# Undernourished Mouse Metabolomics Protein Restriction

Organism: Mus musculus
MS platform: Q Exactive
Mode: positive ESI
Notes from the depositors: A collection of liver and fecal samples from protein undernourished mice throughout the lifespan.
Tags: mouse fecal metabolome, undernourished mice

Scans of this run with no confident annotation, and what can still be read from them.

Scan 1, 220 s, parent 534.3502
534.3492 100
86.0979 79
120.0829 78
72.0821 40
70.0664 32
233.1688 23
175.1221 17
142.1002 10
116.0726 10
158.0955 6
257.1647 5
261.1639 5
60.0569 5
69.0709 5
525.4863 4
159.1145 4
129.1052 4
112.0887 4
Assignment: Best ion formula, uncertain: C24H48N5O8+. This ion alone may not settle the call.

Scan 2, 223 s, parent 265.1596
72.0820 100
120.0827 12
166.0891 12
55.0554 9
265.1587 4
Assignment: Best ion formula, uncertain: C11H25N2O3S+. Estimated probability 0.57.
Fragment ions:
- 55.0554 C4H7+
- 72.0820 C4H10N+ loss of C7H15NO3S
- 166.0891 C6H16NO2S+ loss of C5H9NO
- 265.1587 C11H25N2O3S+ precursor

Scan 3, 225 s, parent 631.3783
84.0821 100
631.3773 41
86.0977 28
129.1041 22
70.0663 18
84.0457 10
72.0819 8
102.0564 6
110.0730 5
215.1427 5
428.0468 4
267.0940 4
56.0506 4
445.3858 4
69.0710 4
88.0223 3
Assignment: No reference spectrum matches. No confident formula. Low-mass fragments fit 72.0819 C4H10N+, 70.0663 C4H8N+. Often a marker: 70.0663 (proline immonium); isomers are possible.
